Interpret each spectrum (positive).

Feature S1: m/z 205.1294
72.081 | 100 C4H10N+ (loss of C3H7N3O3)
147.077 | 46 C5H11N2O3+ (loss of C2H6N2)
84.045 | 45 C4H6NO+ (loss of C3H11N3O2)
187.071 | 40
59.061 | 15 C2H7N2+ (loss of C5H10N2O3)
76.040 | 14 C2H6NO2+ (loss of C5H11N3O)
163.940 | 8
186.965 | 5
169.061 | 5
102.055 | 5 C4H8NO2+ (loss of C3H9N3O)
130.050 | 4 C5H8NO3+ (loss of C2H9N3)
181.951 | 4
55.055 | 3
128.951 | 3
Annotation: Ion formula probably C7H17N4O3+. Estimated probability 0.51. RT = 3.1 min

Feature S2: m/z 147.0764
130.050 | 100 C5H8NO3+ (loss of NH3)
84.045 | 88 C4H6NO+ (loss of CH5NO2)
147.077 | 84 C5H11N2O3+ precursor
60.045 | 43 C2H6NO+ (loss of C3H5NO2)
106.050 | 25 C3H8NO3+ (loss of C2H3N)
101.071 | 19 C4H9N2O+ (loss of CH2O2)
88.040 | 9 C3H6NO2+ (loss of C2H5NO)
102.055 | 5 C4H8NO2+ (loss of CH3NO)
129.066 | 5 C5H9N2O2+ (loss of H2O)
112.040 | 3
99.056 | 3
59.061 | 2
88.052 | 2
Annotation: Likely Glutamine, NC(=O)CCC(N)C(=O)O (C5H10N2O3, [M+H]+). Estimated probability 0.78. RT = 3.2 min.
Chance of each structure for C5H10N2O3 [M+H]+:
  Glutamine, NC(=O)CCC(N)C(=O)O, p=0.78
  something else, p=0.22

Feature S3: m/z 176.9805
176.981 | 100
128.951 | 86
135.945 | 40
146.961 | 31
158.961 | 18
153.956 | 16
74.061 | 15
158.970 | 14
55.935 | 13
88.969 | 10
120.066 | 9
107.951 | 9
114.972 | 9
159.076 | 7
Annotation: Reads as inorganic or metal-containing ion. Estimated probability 0.80. RT = 3.1 min

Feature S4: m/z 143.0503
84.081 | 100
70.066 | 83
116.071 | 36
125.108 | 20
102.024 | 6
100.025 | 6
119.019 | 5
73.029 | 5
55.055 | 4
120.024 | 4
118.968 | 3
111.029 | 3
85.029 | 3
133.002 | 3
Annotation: Fragments with one fitting formula: 70.066 C4H8N+. Commonly read as 70.066 (proline immonium), though other structures fit. No confident formula. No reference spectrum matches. RT = 3.2 min

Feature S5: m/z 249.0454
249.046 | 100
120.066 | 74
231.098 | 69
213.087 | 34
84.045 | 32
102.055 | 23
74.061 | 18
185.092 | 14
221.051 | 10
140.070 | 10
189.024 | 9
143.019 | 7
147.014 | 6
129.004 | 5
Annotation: Mass differences fit CO to 221.051, C2H4O2 to 189.024. No confident formula. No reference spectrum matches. RT = 3.1 min

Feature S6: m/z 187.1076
70.066 | 100 C4H8N+ (loss of C4H7NO3)
84.045 | 35 C4H6NO+ (loss of C4H9NO2)
187.108 | 32 C8H15N2O3+ precursor
163.940 | 12
76.040 | 12 C2H6NO2+ (loss of C6H9NO)
119.975 | 11
116.952 | 7
181.951 | 5
55.935 | 5
128.951 | 5
105.935 | 4
118.968 | 4
117.960 | 4
163.965 | 3
Annotation: Ion formula probably C8H15N2O3+. Estimated probability 0.63. RT = 3.1 min

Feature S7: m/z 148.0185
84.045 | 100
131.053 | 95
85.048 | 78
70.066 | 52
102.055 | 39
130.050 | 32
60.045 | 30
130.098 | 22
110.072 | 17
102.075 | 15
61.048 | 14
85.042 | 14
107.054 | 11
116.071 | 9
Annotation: Fragments with one fitting formula: 84.045 C4H6NO+. Commonly read as 84.045 (glutamate or glutamine fragment), though other structures fit. No confident formula. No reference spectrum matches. RT = 3.1 min

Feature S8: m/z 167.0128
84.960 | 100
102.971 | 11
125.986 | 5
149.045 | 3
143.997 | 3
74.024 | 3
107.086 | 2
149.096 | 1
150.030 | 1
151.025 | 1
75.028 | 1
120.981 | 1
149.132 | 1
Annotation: Reads as inorganic or metal-containing ion. Estimated probability 0.80. RT = 3.2 min

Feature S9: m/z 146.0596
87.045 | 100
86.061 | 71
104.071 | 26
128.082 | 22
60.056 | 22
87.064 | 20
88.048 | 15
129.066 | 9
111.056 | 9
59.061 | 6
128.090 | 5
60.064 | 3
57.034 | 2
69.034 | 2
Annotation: Fragments with one fitting formula: 87.045 C4H7O2+. No confident formula. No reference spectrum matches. RT = 3.2 min

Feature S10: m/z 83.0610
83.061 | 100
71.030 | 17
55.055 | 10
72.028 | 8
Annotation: Ion formula probably C4H7N2+. RT = 3.1 min

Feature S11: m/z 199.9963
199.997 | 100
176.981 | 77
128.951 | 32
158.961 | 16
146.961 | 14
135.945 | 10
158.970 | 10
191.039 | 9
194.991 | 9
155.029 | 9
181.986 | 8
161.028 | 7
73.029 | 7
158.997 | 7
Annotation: Reads as inorganic or metal-containing ion. Estimated probability 0.80. RT = 3.2 min

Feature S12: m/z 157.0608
157.061 | 100 C6H9N2O3+ precursor
111.056 | 66 C5H7N2O+ (loss of CH2O2)
59.061 | 29 C2H7N2+ (loss of C4H2O3)
87.056 | 17 C3H7N2O+ (loss of C3H2O2)
140.034 | 11 C6H6NO3+ (loss of NH3)
68.050 | 7 C4H6N+ (loss of C2H3NO3)
83.050 | 6 C5H7O+ (loss of CH2N2O2)
99.008 | 5 C4H3O3+ (loss of C2H6N2)
88.040 | 5 C3H6NO2+ (loss of C3H3NO)
70.029 | 4 C3H4NO+ (loss of C3H5NO2)
115.964 | 4
126.956 | 4
69.034 | 3 C4H5O+ (loss of C2H4N2O2)
85.029 | 3 C4H5O2+ (loss of C2H4N2O)
Annotation: Likely 2-methyl-6-oxo-4,5-dihydro-1H-pyrimidine-4-carboxylic acid, CC1=NC(C(=O)O)CC(=O)N1 (C6H8N2O3, [M+H]+). Estimated probability 0.75. RT = 3.2 min.
Chance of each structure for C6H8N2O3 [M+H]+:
  2-methyl-6-oxo-4,5-dihydro-1H-pyrimidine-4-carboxylic acid, CC1=NC(C(=O)O)CC(=O)N1, p=0.75
  something else, p=0.25

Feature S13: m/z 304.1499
185.092 | 100 C8H13N2O3+ (loss of C4H9NO3)
286.140 | 57 C12H20N3O5+ (loss of H2O)
114.055 | 21 C5H8NO2+ from *CN1CCC1C(=O)O
304.148 | 11 C12H22N3O6+ precursor
141.102 | 7 C7H13N2O+ (loss of C5H9NO5)
240.134 | 6
157.097 | 4 C7H13N2O2+ (loss of C5H9NO4)
203.103 | 4 C8H15N2O4+ (loss of C4H7NO2)
168.113 | 4
142.086 | 3
268.130 | 3
214.119 | 3
258.145 | 3
196.108 | 3
Annotation: Likely Nicotianamine, NC(CCNC(CCN1CCC1C(=O)O)C(=O)O)C(=O)O (C12H21N3O6, [M+H]+). Estimated probability 0.76. RT = 3.1 min.
Chance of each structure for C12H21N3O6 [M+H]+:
  Nicotianamine, NC(CCNC(CCN1CCC1C(=O)O)C(=O)O)C(=O)O, p=0.76
  something else, p=0.24

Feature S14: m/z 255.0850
213.923 | 100
255.085 | 97 C6H16N4O5P+ precursor
175.119 | 76 C6H15N4O2+ (loss of HPO3)
70.066 | 51 C4H8N+ (loss of C2H8N3O5P)
192.053 | 46 C5H11N3O3P+ (loss of CH5NO2)
238.059 | 31 C6H13N3O5P+ (loss of NH3)
116.071 | 30 C5H10NO2+ (loss of CH6N3O3P)
231.933 | 22
183.912 | 18
140.022 | 17
112.087 | 16 C5H10N3+ (loss of CH6NO5P)
115.087 | 16 C5H11N2O+ (loss of CH5N2O4P)
236.937 | 10
158.093 | 9 C6H12N3O2+ (loss of H4NO3P)
Annotation: C6H16N4O5P+; most likely C6H15N4O5P as [M+H]+. No structure assigned. Estimated probability 0.98. RT = 3.1 min.
Chance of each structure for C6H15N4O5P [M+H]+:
  Phospho-arginine, N=C(NCCCC(N)C(=O)O)NP(=O)(O)O, p=0.63
  something else, p=0.37

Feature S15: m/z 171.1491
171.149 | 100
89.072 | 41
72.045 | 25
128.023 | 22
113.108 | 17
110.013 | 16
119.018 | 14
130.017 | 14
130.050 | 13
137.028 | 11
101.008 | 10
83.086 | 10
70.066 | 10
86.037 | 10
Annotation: C9H19N2O+; most likely C9H18N2O as [M+H]+. No structure assigned. RT = 3.2 min

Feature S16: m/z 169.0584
128.019 | 100
151.048 | 50 C5H8N2NaO2+ (loss of H2O)
110.009 | 31
152.032 | 24 C5H7NNaO3+ (loss of NH3)
146.030 | 23
151.024 | 14
169.058 | 11 C5H10N2NaO3+ precursor
100.025 | 9
136.076 | 8
140.076 | 8
118.035 | 8
70.066 | 6 C4H8N+ (loss of CH2NNaO3)
81.070 | 6
86.993 | 5
Annotation: Tentatively Glutamine, NC(=O)CCC(N)C(=O)O or a related isomer (C5H10N2O3, [M+Na]+). Estimated probability 0.58. RT = 3.1 min.
Chance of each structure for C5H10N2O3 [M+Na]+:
  Glutamine, NC(=O)CCC(N)C(=O)O, p=0.37
  Isoglutamine, NC(=O)C(N)CCC(=O)O, p=0.04
  something else, p=0.59

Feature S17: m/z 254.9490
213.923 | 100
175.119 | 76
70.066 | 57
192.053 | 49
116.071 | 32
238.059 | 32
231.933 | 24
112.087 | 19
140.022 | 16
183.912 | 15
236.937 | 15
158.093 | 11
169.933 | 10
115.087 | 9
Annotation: Probably not a sample metabolite as such: iron adduct ion, FeC4H9NO6S+. Estimated probability 0.63. RT = 3.2 min

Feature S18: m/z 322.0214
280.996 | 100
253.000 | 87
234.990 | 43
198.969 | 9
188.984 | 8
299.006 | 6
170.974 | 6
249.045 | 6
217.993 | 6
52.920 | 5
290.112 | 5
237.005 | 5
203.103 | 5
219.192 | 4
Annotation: Tentative formulas, best first: C8H15NNaO7P2+ (64% of fragment height). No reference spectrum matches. RT = 3.1 min

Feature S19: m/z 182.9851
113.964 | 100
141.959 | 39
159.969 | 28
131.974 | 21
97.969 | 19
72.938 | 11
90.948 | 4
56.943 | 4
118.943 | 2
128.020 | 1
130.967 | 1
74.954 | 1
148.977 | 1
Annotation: Reads as inorganic or metal-containing ion. Estimated probability 0.80. RT = 3.1 min

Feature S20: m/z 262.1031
227.066 | 100 C9H11N2O5+ (loss of H2O + NH3)
244.092 | 54
84.045 | 48 C4H6NO+ (loss of C5H10N2O5)
133.061 | 46 C4H9N2O3+ (loss of C5H7NO3)
181.061 | 23 C8H9N2O3+ (loss of CH7NO3)
199.071 | 18 C8H11N2O4+ (loss of CH5NO2)
226.082 | 16 C9H12N3O4+ (loss of 2 H2O)
102.055 | 15 C4H8NO2+ (loss of C5H8N2O4)
209.055 | 14
182.044 | 11 C8H8NO4+ (loss of CH8N2O2)
87.056 | 11 C3H7N2O+ (loss of C6H9NO5)
245.076 | 8
219.183 | 6
88.040 | 6 C3H6NO2+ (loss of C6H10N2O4)
Annotation: Tentatively glu-asn, NC(=O)CC(NC(=O)C(N)CCC(=O)O)C(=O)O or a related isomer (C9H15N3O6, [M+H]+). Estimated probability 0.54. RT = 3.1 min.
Chance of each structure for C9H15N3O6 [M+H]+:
  glu-asn, NC(=O)CC(NC(=O)C(N)CCC(=O)O)C(=O)O, p=0.54
  something else, p=0.46

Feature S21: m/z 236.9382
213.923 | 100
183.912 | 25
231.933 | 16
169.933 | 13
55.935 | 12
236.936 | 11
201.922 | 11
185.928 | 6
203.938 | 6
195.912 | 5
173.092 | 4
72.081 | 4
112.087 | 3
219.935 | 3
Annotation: Reads as inorganic or metal-containing ion. Estimated probability 0.80. RT = 3.1 min

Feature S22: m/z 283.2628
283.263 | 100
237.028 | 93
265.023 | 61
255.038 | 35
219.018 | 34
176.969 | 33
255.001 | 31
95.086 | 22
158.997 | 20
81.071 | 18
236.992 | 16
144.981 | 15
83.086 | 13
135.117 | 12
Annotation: Ion formula probably C18H35O2+. Some main peaks are unassigned, so the spectrum may be mixed. RT = 3.2 min

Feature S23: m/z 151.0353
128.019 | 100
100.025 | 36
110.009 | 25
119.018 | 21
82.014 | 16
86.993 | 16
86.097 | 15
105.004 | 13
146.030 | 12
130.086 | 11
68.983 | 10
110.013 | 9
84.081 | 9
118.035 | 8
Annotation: Probably not a sample metabolite as such: magnesium adduct ion, MgC5H7N2O2+. This scan alone may not settle the call. Estimated probability 0.82. RT = 3.2 min

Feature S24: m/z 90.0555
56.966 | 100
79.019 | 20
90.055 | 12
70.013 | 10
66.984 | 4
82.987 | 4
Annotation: Ion formula probably C3H8NO2+. Some main peaks are unassigned, so the spectrum may be mixed. RT = 3.2 min

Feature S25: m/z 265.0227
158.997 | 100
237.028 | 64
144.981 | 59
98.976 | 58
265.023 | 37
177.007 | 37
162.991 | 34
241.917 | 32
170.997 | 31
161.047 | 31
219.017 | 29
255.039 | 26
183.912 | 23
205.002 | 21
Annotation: Mass differences fit CO to 237.028, CH2O2 to 219.017, C2H4O2 to 205.002. Tentative formulas, best first: C8H10ClN2O6+ (58% of fragment height). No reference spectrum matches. RT = 3.2 min

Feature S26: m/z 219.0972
201.087 | 100 C8H13N2O4+ (loss of H2O)
90.055 | 79 C3H8NO2+ (loss of C5H7NO3)
84.045 | 53 C4H6NO+ (loss of C4H9NO4)
155.082 | 34 C7H11N2O2+ (loss of CH2O2 + H2O)
102.055 | 12 C4H8NO2+ (loss of C4H7NO3)
183.076 | 8 C8H11N2O3+ (loss of 2 H2O)
169.061 | 5 C7H9N2O3+ (loss of CH6O2)
219.098 | 5 C8H15N2O5+ precursor
182.902 | 5
149.986 | 4
167.056 | 4
148.061 | 3
72.032 | 3
70.012 | 2
Annotation: Tentatively r-glutamyl alanine, CC(NC(=O)C(N)CCC(=O)O)C(=O)O or a related isomer (C8H14N2O5, [M+H]+). Estimated probability 0.68. RT = 3.1 min.
Chance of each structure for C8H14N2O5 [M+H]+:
  r-glutamyl alanine, CC(NC(=O)C(N)CCC(=O)O)C(=O)O, p=0.68
  Alanine glutamate, CC(N)C(=O)NC(CCC(=O)O)C(=O)O, p=0.04
  something else, p=0.28

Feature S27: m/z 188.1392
188.139 | 100 C8H18N3O2+ precursor
130.086 | 77 C6H12NO2+ (loss of C2H6N2)
84.081 | 58 C5H10N+ (loss of C3H8N2O2)
143.118 | 46 C7H15N2O+ (loss of CH3NO)
171.076 | 25
70.066 | 17 C4H8N+ (loss of C4H10N2O2)
113.964 | 15
130.050 | 15
71.069 | 14
99.056 | 10 C4H7N2O+ (loss of C4H11NO)
125.071 | 10 C6H9N2O+ (loss of C2H9NO)
61.040 | 8
84.045 | 8 C4H6NO+ (loss of C4H12N2O)
72.081 | 6 C4H10N+ (loss of C4H8N2O2)
Annotation: C8H18N3O2+; most likely C8H17N3O2 as [M+H]+. No structure assigned. Estimated probability 0.77. RT = 3.2 min

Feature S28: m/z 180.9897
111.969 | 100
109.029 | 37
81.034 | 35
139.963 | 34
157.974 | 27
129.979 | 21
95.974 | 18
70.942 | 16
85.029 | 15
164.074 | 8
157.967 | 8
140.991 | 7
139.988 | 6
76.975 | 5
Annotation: Reads as inorganic or metal-containing ion. Estimated probability 0.80. RT = 3.2 min

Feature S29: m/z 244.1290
70.066 | 100 C4H8N+ (loss of C6H10N2O4)
244.129 | 57 C10H18N3O4+ precursor
203.053 | 52
147.076 | 34 C5H11N2O3+ (loss of C5H7NO)
112.051 | 21 C4H6N3O+ (loss of C6H12O3)
84.081 | 15 C5H10N+ (loss of C5H8N2O4)
212.139 | 13
74.061 | 10 C3H8NO+ (loss of C7H10N2O3)
125.108 | 9 C7H13N2+ (loss of C3H5NO4)
130.050 | 9 C5H8NO3+ (loss of C5H10N2O)
220.906 | 8
169.097 | 8 C8H13N2O2+ (loss of C2H5NO2)
171.149 | 8
84.045 | 8 C4H6NO+ (loss of C6H12N2O3)
Annotation: C10H18N3O4+; most likely C10H17N3O4 as [M+H]+. No structure assigned. Estimated probability 0.77. RT = 3.2 min

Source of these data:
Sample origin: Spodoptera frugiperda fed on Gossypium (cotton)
Acquired on: Q Exactive
Preparation in this study: C18 reversed-phase UPLC on a Thermo Q Exactive, positive polarity, data-dependent MS/MS.
Method: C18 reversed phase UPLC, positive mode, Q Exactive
Material: larval midgut content
Data set: Massive Cotton pos gutcontent faeces
Accession: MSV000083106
